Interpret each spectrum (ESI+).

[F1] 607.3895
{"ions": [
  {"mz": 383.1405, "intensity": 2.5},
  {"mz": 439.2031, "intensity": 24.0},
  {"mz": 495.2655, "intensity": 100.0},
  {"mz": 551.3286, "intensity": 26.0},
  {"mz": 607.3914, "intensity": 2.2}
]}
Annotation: Ion C38H56O4P+, likely [M+H]+ of C38H55O4P; structure open. (p = 0.88). Retention time: 1261 s.
Peak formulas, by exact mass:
  439.2031 C26H32O4P+
  495.2655 C30H40O4P+
  551.3286 C34H48O4P+ (loss of C4H8)
  607.3914 precursor
Structure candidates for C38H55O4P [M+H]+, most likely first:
  CC(C)(C)c1ccc(OP(=O)(Oc2ccc(C(C)(C)C)cc2C(C)(C)C)Oc2ccc(C(C)(C)C)cc2C(C)(C)C)cc1 (in silico) 16%
  (2-tert-butylphenyl) bis(2,4-ditert-butylphenyl) phosphate, CC(C)(C)c1ccc(OP(=O)(Oc2ccccc2C(C)(C)C)Oc2ccc(C(C)(C)C)cc2C(C)(C)C)c(C(C)(C)C)c1 4%
  other 80%

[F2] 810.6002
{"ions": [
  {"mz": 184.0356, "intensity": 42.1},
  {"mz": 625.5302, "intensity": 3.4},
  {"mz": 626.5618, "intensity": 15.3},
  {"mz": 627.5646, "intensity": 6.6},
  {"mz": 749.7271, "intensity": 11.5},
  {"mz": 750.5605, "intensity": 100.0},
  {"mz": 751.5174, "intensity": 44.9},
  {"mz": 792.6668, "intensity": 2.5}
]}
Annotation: Tentative composition C46H85NO8P+. Retention time: 1254 s.

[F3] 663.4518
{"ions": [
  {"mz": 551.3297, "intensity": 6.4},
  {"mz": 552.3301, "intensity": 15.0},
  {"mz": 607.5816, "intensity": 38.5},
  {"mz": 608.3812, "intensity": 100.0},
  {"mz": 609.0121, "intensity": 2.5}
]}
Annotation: The ion is C42H64O4P+. This scan alone may not settle the call. Much of the strong signal is not assigned to this ion. Retention time: 1267 s.

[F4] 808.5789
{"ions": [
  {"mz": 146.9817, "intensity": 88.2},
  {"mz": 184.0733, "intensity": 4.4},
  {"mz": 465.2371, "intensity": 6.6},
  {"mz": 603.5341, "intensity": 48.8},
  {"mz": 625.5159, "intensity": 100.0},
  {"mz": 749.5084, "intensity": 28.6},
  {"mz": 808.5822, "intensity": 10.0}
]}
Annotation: Tentative composition C44H84NNaO8P+. Likely class: Glycerophospholipids. (p = 0.64). Retention time: 1249 s.
Peak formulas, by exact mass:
  146.9817 C2H5NaO4P+
  465.2371 C23H39NaO6P+
  749.5084 C41H75NaO8P+ (loss of C3H9N)
  808.5822 precursor

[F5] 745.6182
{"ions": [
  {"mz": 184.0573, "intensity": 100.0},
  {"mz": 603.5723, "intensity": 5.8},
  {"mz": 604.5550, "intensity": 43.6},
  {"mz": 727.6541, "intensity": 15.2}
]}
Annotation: Tentative composition C42H86N2O6P+. This scan alone may not settle the call. Much of the strong signal is not assigned to this ion. Retention time: 1247 s.

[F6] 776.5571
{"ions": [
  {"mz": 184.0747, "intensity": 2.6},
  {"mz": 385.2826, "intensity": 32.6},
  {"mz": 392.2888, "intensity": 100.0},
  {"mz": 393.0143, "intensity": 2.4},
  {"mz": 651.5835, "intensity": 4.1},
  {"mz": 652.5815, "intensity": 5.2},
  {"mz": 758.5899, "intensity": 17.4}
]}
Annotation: Tentative composition C45H79NO7P+. This scan alone may not settle the call. Retention time: 1280 s.

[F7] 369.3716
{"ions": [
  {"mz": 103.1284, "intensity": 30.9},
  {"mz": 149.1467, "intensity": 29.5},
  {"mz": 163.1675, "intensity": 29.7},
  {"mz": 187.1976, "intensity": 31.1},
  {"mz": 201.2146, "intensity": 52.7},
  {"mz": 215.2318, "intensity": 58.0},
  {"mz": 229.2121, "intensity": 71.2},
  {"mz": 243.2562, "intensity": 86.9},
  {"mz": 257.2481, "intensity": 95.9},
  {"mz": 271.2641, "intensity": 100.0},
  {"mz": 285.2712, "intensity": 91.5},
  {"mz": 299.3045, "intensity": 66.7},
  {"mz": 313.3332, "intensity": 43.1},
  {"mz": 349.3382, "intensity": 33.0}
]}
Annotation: Tentative composition C24H49O2+. Much of the strong signal is not assigned to this ion. Retention time: 1290 s.

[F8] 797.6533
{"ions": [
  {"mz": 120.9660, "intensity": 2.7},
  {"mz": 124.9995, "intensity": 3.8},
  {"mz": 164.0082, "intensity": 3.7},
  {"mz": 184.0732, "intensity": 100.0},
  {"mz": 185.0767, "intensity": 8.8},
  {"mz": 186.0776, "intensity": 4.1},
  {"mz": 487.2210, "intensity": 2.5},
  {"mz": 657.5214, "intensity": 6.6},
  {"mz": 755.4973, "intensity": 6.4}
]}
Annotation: The ion is C46H90N2O6P+. This scan alone may not settle the call. (p = 0.93). Retention time: 1283 s.
Peak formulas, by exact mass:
  184.0732 C5H15NO4P+
  657.5214 C38H74O6P+

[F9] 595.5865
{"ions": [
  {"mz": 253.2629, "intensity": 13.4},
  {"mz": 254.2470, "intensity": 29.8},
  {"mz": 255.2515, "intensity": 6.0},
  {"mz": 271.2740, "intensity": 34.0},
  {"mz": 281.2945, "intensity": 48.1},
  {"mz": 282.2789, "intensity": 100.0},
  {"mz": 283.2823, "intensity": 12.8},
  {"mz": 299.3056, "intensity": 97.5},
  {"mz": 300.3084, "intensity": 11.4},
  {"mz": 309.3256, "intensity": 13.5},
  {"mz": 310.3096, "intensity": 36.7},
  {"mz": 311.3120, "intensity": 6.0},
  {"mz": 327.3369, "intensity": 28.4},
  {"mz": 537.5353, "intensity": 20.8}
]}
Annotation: Formula candidates: C36H75N4O2+ (score 0.17, explains 72%). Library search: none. Retention time: 1275 s.

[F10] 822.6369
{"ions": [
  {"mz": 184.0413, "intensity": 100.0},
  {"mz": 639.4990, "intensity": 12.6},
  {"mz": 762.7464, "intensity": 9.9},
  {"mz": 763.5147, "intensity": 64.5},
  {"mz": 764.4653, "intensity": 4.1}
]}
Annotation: Tentative composition C48H89NO7P+. This scan alone may not settle the call. Much of the strong signal is not assigned to this ion. Retention time: 1292 s.

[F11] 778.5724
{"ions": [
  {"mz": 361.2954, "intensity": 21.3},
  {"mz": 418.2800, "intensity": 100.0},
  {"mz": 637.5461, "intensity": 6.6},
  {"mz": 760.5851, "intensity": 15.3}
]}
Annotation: Tentative composition C45H81NO7P+. Retention time: 1300 s.

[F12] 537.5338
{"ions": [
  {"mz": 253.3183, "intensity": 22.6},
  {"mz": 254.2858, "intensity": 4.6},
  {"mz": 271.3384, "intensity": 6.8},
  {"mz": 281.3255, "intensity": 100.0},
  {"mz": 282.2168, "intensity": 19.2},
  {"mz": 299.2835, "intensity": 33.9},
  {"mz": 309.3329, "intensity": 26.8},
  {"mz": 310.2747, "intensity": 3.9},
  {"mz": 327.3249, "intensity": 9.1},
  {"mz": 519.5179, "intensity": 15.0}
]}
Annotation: Tentative composition C34H69N2O2+. This scan alone may not settle the call. Much of the strong signal is not assigned to this ion. Retention time: 1273 s.

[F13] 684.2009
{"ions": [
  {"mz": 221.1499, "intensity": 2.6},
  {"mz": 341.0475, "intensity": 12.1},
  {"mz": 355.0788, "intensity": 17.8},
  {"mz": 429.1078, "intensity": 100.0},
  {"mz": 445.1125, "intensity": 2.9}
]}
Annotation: Likely siloxane background ion. This scan alone may not settle the call. (p = 0.93). Retention time: 1294 s.

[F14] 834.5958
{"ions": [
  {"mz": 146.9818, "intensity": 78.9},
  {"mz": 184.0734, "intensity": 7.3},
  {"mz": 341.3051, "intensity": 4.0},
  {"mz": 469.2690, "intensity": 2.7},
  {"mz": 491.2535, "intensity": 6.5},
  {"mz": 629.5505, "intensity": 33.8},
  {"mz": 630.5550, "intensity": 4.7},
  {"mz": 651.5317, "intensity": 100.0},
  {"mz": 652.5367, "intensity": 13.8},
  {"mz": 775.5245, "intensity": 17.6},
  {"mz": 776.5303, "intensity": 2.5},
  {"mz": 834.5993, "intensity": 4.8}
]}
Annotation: Tentative composition C46H86NNaO8P+. Likely class: Glycerophospholipids. (p = 0.59). Retention time: 1280 s.
Peak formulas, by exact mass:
  146.9818 C2H5NaO4P+
  341.3051 C21H41O3+
  491.2535 C25H41NaO6P+
  629.5505 C41H73O4+
  775.5245 C43H77NaO8P+ (loss of C3H9N)
  834.5993 precursor

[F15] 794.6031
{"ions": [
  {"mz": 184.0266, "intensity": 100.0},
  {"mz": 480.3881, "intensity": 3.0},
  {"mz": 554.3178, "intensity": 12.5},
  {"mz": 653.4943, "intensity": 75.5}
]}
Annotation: Tentative composition C46H85NO7P+. This scan alone may not settle the call. Retention time: 1254 s.

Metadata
Source: Homo sapiens
Run details: method: LC-MS positive mode, Orbitrap Velos, CSH column; material: plasma; extract: modified Folch chloroform/methanol
Project: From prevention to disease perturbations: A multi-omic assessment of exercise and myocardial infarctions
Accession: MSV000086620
